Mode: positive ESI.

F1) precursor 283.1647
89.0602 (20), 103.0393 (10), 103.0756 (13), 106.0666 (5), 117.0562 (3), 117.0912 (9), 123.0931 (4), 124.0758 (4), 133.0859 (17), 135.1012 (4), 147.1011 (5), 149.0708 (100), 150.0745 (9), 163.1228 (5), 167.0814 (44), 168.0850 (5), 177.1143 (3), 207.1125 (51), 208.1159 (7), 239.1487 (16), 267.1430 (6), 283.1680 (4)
Ion formula probably C14H23N2O4+. Estimated probability 0.53. Observed at 116 s.
Peaks:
  283.1680: precursor
  207.1125: C11H15N2O2+
  167.0814: C8H11N2O2+
  163.1228: C10H15N2+
  149.0708: C8H9N2O+
  147.1011: C7H15O3+
  135.1012: C6H15O3+
  124.0758: C7H10NO+
  117.0912: C6H13O2+
  103.0756: C5H11O2+
  103.0393: C4H7O3+

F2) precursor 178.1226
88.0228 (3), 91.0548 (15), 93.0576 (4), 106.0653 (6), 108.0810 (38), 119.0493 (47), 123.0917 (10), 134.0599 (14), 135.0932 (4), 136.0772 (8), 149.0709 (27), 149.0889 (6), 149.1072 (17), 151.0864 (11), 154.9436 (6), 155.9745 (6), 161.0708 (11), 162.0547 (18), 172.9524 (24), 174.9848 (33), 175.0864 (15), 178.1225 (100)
C11H16NO+; most likely C11H15NO as [M+H]+. No structure assigned. Observed at 117 s.

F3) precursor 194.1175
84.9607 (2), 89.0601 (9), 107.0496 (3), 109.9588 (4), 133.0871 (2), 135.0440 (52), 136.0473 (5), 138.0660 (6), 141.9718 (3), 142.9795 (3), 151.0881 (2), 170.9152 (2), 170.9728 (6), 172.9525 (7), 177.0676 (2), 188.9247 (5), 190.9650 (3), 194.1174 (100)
Composition C11H16NO2+; not identified further. This scan alone may not settle the call. Estimated probability 0.97. Observed at 117 s.
Peaks:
  194.1174: precursor
  135.0440: C8H7O2+
  107.0496: C7H7O+

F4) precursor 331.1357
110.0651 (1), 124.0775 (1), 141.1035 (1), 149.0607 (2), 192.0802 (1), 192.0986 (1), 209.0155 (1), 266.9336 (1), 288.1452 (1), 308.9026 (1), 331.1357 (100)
Composition C13H24NaO8+; not identified further. Another ion of the same compound would help confirm this. Observed at 117 s.

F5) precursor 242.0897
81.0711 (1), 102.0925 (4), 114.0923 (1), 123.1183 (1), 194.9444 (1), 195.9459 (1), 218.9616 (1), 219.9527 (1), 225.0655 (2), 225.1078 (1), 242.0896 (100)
Composition C11H13N3NaO2+; not identified further. Another ion of the same compound would help confirm this. Observed at 119 s.

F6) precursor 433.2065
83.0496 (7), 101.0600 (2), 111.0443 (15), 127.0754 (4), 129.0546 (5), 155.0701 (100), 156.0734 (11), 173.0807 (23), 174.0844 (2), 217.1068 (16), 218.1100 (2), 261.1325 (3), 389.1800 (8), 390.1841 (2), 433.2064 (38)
Tentatively 1,4,7,14,17,20-hexaoxacyclohexacosane-8,13,21,26-tetrone, O=C1CCCCC(=O)OCCOCCOC(=O)CCCCC(=O)OCCOCCO1 (C20H32O10, [M+H]+). Estimated probability 0.67. Observed at 120 s.
Possible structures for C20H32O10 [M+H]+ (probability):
  1,4,7,14,17,20-hexaoxacyclohexacosane-8,13,21,26-tetrone, O=C1CCCCC(=O)OCCOCCOC(=O)CCCCC(=O)OCCOCCO1 67%
  other 33%
Peaks:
  433.2064: precursor
  389.1800: C18H29O9+
  217.1068: C10H17O5+
  173.0807: C8H13O4+
  129.0546: C6H9O3+
  127.0754: C7H11O2+
  111.0443: C6H7O2+
  83.0496: C5H7O+

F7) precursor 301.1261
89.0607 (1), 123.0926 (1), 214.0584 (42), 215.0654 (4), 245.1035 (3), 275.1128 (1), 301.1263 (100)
C13H18N4NaO3+; most likely C13H18N4O3 as [M+Na]+. No structure assigned. Another ion of the same compound would help confirm this. Estimated probability 0.79. Observed at 120 s.
Peaks:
  301.1263: precursor
  245.1035: C12H13N4O2+
  215.0654: C9H10N3NaO2+•
  214.0584: C9H9N3NaO2+

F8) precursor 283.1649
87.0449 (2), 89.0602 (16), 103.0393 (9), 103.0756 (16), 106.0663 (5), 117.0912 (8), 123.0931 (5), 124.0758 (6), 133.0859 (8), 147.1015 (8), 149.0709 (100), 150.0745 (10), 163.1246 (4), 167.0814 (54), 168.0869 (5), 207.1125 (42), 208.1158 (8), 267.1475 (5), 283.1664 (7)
Ion formula probably C14H23N2O4+. Estimated probability 0.53. Observed at 122 s.
Peaks:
  283.1664: precursor
  207.1125: C11H15N2O2+
  167.0814: C8H11N2O2+
  149.0709: C8H9N2O+
  147.1015: C7H15O3+
  124.0758: C7H10NO+
  123.0931: C7H11N2+
  117.0912: C6H13O2+
  106.0663: C7H8N+
  103.0756: C5H11O2+
  103.0393: C4H7O3+

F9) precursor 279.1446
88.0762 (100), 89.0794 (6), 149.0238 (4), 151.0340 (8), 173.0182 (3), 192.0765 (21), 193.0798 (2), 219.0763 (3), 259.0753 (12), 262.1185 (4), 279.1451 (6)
C13H19N4O3+; most likely C13H18N4O3 as [M+H]+. No structure assigned. Estimated probability 0.83. Observed at 123 s.
Peaks:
  279.1451: precursor
  192.0765: C9H10N3O2+
  88.0762: C4H10NO+

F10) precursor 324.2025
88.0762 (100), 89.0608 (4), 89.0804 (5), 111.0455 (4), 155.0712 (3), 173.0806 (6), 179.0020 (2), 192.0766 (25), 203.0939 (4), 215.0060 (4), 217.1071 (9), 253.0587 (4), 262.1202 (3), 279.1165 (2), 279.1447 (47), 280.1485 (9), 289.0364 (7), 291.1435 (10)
Composition C14H30NO7+; not identified further. This scan alone may not settle the call. Estimated probability 0.95. Observed at 125 s.
Peaks:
  279.1447: C12H23O7+
  173.0806: C8H13O4+

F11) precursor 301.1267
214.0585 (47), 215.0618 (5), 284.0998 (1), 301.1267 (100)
Composition C12H22NaO7+; not identified further. Another ion of the same compound would help confirm this. Observed at 126 s.

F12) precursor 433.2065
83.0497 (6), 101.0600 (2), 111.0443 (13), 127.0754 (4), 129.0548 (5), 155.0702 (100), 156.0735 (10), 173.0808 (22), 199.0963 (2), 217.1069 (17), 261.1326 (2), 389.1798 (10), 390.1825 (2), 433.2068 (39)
Tentatively 1,4,7,14,17,20-hexaoxacyclohexacosane-8,13,21,26-tetrone, O=C1CCCCC(=O)OCCOCCOC(=O)CCCCC(=O)OCCOCCO1 (C20H32O10, [M+H]+). Class: Carboxylic acids and derivatives. Estimated probability 0.67. Observed at 126 s.
Possible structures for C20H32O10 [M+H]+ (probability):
  1,4,7,14,17,20-hexaoxacyclohexacosane-8,13,21,26-tetrone, O=C1CCCCC(=O)OCCOCCOC(=O)CCCCC(=O)OCCOCCO1 67%
  other 33%
Peaks:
  433.2068: precursor
  389.1798: C18H29O9+
  217.1069: C10H17O5+
  173.0808: C8H13O4+
  129.0548: C6H9O3+
  111.0443: C6H7O2+
  83.0497: C5H7O+

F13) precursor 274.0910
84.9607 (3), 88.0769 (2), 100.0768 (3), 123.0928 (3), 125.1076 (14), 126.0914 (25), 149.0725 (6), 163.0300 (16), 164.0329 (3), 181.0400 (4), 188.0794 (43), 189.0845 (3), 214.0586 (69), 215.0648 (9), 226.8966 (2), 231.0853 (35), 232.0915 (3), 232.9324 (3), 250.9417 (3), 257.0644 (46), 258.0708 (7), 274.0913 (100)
Ion formula probably C10H13N5NaO3+. Estimated probability 0.59. Observed at 128 s.
Peaks:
  274.0913: precursor
  257.0644: C10H10N4NaO3+
  231.0853: C9H12N4NaO2+
  214.0586: C9H9N3NaO2+
  126.0914: C7H12NO+
  125.1076: C7H13N2+
  100.0768: C5H10NO+

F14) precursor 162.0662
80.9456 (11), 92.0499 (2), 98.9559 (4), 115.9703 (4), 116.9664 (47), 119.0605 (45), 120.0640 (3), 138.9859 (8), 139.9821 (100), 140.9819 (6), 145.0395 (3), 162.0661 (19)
C8H8N3O+; most likely C8H7N3O as [M+H]+. No structure assigned. Some main peaks are unassigned, so the spectrum may be mixed. Observed at 128 s.

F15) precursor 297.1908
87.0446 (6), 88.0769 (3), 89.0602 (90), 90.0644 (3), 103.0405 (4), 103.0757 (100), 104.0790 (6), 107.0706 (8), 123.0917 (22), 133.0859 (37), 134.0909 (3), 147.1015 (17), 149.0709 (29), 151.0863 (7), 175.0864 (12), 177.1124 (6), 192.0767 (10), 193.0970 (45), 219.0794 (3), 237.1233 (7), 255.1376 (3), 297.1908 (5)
[M+H]+ of C13H28O7; a weak lead is hexaethylene glycol monomethyl ether, COCCOCCOCCOCCOCCOCCO or something close to it. Estimated probability 0.52. Observed at 129 s.
Possible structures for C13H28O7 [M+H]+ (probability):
  hexaethylene glycol monomethyl ether, COCCOCCOCCOCCOCCOCCO 44%
  other 56%
Peaks:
  297.1908: precursor
  177.1124: C8H17O4+
  147.1015: C7H15O3+
  107.0706: C4H11O3+
  103.0757: C5H11O2+
  89.0602: C4H9O2+
  87.0446: C4H7O2+

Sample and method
Sample origin: Homo sapiens
Acquired on: Q Exactive
Study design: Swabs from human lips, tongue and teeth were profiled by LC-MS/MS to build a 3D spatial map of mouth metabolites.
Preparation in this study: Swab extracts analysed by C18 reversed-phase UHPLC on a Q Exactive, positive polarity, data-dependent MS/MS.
Method: C18 RP-UHPLC, Q Exactive, positive mode
Material: mouth swab
Dataset: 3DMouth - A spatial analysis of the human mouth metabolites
Tags: Human, Swab, Mouth, Teeth
